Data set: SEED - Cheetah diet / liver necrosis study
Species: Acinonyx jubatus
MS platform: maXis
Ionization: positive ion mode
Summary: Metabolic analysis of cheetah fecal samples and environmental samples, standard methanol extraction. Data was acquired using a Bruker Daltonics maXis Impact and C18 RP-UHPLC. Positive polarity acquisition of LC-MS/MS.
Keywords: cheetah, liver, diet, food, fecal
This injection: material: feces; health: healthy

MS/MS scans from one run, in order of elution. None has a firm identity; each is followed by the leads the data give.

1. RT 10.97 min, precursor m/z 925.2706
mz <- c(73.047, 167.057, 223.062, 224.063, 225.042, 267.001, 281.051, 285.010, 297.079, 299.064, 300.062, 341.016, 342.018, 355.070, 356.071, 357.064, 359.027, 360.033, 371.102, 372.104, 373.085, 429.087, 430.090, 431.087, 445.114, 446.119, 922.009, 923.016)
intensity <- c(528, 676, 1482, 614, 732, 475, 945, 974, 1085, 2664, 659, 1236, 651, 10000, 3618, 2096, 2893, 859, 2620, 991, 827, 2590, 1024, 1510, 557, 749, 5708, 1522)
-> Reads as siloxane background ion. Confidence 0.95.

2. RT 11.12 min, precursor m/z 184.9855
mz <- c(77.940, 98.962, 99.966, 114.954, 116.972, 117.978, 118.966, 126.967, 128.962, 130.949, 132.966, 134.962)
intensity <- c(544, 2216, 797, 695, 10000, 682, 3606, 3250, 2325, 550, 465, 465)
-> Reads as inorganic or metal-containing ion. Confidence 0.80.

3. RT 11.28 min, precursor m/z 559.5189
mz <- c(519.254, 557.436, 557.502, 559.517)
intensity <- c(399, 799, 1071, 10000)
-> Reads as inorganic or metal-containing ion. This scan alone may not settle the call. Confidence 0.78.

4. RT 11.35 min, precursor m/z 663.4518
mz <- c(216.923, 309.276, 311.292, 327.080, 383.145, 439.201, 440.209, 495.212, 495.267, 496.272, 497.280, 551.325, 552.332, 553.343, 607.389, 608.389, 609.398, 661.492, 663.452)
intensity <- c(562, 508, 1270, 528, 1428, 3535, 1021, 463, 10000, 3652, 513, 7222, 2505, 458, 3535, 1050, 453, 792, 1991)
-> [M+H]+ of C42H63O4P, probably Tris(2,4-di-tert-butylphenyl)phosphate, CC(C)(C)c1ccc(OP(=O)(Oc2ccc(C(C)(C)C)cc2C(C)(C)C)Oc2ccc(C(C)(C)C)cc2C(C)(C)C)c(C(C)(C)C)c1.

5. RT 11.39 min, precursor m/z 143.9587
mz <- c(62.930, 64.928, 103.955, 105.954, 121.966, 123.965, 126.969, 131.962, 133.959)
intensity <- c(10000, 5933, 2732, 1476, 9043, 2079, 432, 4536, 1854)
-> Reads as inorganic or metal-containing ion. Confidence 0.80.

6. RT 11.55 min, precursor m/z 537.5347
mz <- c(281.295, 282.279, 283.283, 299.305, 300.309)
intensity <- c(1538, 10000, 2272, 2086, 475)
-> Tentatively N-[2-(hexadecanoylamino)ethyl]hexadecanamide, CCCCCCCCCCCCCCCC(=O)NCCNC(=O)CCCCCCCCCCCCCCC or a related isomer (C34H68N2O2, [M+H]+). Confidence 0.68.
Chance of each structure for C34H68N2O2 [M+H]+: N-[2-(hexadecanoylamino)ethyl]hexadecanamide, CCCCCCCCCCCCCCCC(=O)NCCNC(=O)CCCCCCCCCCCCCCC: 68% | none of these: 32%

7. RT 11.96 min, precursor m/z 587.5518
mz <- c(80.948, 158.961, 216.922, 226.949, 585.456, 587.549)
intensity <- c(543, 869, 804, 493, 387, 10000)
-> Reads as inorganic or metal-containing ion. Confidence 0.65.

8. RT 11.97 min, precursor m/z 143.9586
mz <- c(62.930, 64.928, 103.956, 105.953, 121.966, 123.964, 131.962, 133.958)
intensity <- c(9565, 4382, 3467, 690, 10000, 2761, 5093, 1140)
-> Reads as inorganic or metal-containing ion. Confidence 0.80.

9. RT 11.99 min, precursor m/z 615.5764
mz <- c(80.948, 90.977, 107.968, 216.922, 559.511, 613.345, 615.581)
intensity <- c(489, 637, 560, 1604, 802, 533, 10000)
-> Reads as inorganic or metal-containing ion. Confidence 0.80.

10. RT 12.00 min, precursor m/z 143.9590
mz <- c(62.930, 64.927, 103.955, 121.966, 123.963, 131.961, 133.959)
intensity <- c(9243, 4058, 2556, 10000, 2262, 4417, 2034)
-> Reads as inorganic or metal-containing ion. Confidence 0.80.

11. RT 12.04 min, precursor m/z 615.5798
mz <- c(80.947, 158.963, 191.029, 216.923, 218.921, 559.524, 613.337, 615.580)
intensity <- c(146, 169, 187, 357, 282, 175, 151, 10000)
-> The ion is C38H76N2NaO2+. Another ion of the same compound would help confirm this.

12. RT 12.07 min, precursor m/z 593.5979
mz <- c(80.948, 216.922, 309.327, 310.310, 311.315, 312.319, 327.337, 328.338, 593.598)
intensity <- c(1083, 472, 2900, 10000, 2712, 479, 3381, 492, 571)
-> Likely CCCCCCCCCCCCCCCCCC(=O)NCCNC(=O)CCCCCCCCCCCCCCCCC or a close isomer (C38H76N2O2, [M+H]+). Class: Fatty Acyls. Confidence 0.75.
Chance of each structure for C38H76N2O2 [M+H]+: CCCCCCCCCCCCCCCCCC(=O)NCCNC(=O)CCCCCCCCCCCCCCCCC: 75% | none of these: 25%

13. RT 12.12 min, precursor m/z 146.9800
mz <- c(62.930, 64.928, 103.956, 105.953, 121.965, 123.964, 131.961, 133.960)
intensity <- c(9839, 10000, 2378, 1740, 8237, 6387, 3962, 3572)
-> Reads as inorganic or metal-containing ion. Confidence 0.80.

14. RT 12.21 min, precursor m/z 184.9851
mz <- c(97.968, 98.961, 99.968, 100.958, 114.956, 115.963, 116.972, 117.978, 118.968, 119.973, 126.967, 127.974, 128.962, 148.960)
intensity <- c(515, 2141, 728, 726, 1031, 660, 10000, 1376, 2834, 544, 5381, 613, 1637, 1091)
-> Reads as inorganic or metal-containing ion. Confidence 0.80.

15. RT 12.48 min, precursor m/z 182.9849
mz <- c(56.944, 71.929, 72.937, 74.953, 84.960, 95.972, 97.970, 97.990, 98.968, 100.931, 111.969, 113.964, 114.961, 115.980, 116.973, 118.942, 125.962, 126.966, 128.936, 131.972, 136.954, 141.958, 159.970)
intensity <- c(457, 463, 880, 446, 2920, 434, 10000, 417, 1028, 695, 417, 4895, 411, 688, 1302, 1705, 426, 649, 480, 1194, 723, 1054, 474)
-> Reads as inorganic or metal-containing ion. Confidence 0.80.

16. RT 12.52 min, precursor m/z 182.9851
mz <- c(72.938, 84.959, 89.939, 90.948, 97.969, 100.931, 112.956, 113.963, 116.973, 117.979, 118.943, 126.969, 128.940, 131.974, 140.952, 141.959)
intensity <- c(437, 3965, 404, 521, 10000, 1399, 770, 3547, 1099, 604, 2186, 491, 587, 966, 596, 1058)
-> Reads as inorganic or metal-containing ion. Confidence 0.80.
